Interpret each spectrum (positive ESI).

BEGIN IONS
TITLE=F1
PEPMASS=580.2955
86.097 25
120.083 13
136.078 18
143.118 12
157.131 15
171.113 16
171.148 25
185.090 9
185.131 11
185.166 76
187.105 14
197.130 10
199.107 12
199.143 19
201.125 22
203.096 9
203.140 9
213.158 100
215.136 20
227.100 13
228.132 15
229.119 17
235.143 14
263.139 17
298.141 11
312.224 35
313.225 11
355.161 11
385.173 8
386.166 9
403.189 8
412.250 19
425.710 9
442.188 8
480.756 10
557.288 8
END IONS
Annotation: By mass alone: 86.097 C5H12N+. Often a marker: 86.097 (leucine or isoleucine immonium); isomers are possible. Eluted at 3.8 min.

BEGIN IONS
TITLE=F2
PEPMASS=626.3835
86.098 43
120.081 43 C8H10N+
136.076 34 C8H10NO+
155.082 43 C7H11N2O2+
169.135 19 C9H17N2O+
171.112 19
175.115 25
185.163 19
187.139 21
197.128 18 C10H17N2O2+
199.175 22
200.098 15
200.139 18 C9H18N3O2+
201.121 24
211.144 24 C11H19N2O2+
212.104 88 C9H14N3O3+
215.139 25 C10H19N2O3+
217.133 23
227.173 17
228.135 38 C10H18N3O3+
229.124 27 C15H17O2+
229.153 41
251.150 19
263.139 23 C14H19N2O3+
297.191 100
298.179 22 C15H20N7+
313.222 15
325.185 96
326.195 16
335.177 20 C21H23N2O2+
410.271 43
438.265 36
439.272 24
623.035 60
624.035 27
626.380 35
END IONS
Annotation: Tentatively CCC(C)C(NC(=O)CNC(=O)C(CC(C)C)NC(=O)C1CCCN1)C(=O)NC(C(=O)NCC(=O)NCC(=O)O)C(C)CC or a related isomer (C29H51N7O8, [M+H]+). Likely class: Polypeptides. A better scan would help confirm this. (p = 0.50). Eluted at 3.8 min.

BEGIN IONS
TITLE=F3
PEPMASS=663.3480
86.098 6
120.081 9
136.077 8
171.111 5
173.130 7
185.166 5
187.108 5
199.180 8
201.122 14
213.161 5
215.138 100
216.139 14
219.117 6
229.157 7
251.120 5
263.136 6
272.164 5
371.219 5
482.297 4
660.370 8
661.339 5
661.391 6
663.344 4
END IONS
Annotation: By mass alone: 136.077 C8H10NO+, 120.081 C8H10N+. Eluted at 3.9 min.

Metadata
Organism: Mus musculus
MS platform: maXis 4G
Preparation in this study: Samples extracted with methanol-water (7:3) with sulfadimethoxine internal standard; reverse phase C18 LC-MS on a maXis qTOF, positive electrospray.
This injection: material: caecum; extract: methanol-water (7:3); treatment: vehicle
Dataset: Bile acids gavage experiment
Repository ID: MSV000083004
